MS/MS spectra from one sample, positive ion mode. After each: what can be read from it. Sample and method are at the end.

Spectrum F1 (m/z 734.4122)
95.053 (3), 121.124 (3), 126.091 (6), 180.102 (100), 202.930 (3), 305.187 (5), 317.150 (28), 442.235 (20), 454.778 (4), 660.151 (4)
Low-mass fragments fit 126.091 C7H12NO+. Tentative formulas, best first: C34H67NNaO10P2+, score 0.20. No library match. Eluted at 263 s.

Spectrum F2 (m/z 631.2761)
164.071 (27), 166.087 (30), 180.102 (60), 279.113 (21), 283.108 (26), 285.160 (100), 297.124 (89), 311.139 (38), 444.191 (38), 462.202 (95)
No formula scored well. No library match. Eluted at 249 s.

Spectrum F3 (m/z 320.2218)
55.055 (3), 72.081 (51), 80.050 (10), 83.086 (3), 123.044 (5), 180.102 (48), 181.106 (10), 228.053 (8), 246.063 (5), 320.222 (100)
Tentative formulas, best first: C19H30NO3+, score 0.85. If right, neutral C19H29NO3, [M+H]+. Under C19H30NO3+: fragment formulas: 180.102 C10H14NO2+, 123.044 C7H7O2+, 83.086 C6H11+, 80.050 C5H6N+, 72.081 C4H10N+, 55.055 C4H7+. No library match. Eluted at 264 s.

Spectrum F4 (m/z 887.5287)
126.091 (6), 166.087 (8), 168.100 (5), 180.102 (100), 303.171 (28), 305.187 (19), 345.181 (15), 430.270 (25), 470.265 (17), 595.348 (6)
Low-mass fragments fit 166.087 C9H12NO2+, 126.091 C7H12NO+. No formula scored well. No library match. Eluted at 279 s.

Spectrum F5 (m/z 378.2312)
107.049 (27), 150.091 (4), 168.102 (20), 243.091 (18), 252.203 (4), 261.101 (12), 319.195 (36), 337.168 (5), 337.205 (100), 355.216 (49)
Low-mass fragments fit 168.102 C9H14NO2+, 107.049 C7H7O+. No formula scored well. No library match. Eluted at 332 s.

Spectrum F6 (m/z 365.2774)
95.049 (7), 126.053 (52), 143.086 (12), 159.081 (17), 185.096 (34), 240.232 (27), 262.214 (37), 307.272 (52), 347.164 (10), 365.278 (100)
Likely Lauramidopropyl betaine, CCCCCCCCCCCC(=O)NCCC[N+](C)(C)CC(=O)[O-] or a close isomer (C19H38N2O3, [M+Na]+). Likely class: Carboxylic acids and derivatives. (p = 0.86). Eluted at 253 s.
Structure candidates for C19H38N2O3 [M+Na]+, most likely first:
  Lauramidopropyl betaine, CCCCCCCCCCCC(=O)NCCC[N+](C)(C)CC(=O)[O-], p=86%
  not listed, p=14%
Peaks:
  m/z 365.278 C19H38N2NaO3+ (precursor)
  m/z 307.272 C17H36N2NaO+ (C2H2O2 lost)
  m/z 262.214 C15H29NNaO+
  m/z 240.232 C15H30NO+
  m/z 159.081 C11H11O+
  m/z 143.086 C11H11+
  m/z 126.053 C4H9NNaO2+
  m/z 95.049 C6H7O+

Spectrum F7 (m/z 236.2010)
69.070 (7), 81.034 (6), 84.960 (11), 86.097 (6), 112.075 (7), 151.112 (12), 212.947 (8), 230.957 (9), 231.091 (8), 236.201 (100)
Probably FA 10:2 amide of piperidine, C15H25NO, as [M+H]+. Eluted at 325 s.

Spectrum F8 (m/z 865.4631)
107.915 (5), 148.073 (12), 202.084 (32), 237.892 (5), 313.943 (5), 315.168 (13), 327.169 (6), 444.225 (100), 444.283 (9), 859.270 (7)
Ion formula probably C50H62N6NaO6+. (p = 0.79). Eluted at 254 s.
Peaks:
  m/z 327.169 C17H24N2NaO3+
  m/z 315.168 C16H24N2NaO3+
  m/z 202.084 C10H13NNaO2+
  m/z 148.073 C7H11NNaO+

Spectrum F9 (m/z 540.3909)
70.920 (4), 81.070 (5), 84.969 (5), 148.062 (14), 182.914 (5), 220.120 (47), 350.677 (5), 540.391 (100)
Low-mass fragments fit 148.062 C6H6N5+, 81.070 C6H9+. No formula scored well. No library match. Eluted at 319 s.

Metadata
Species: Homo sapiens
Acquired on: Q Exactive
Study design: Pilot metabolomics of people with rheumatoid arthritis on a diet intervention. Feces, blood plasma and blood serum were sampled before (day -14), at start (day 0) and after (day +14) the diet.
Treatment: Rox diet
Material: feces
Time: 14 days before diet
Clinical group: rheumatoid arthritis
Data set: Pilot Data - Human Rheumatoid arthritis
Repository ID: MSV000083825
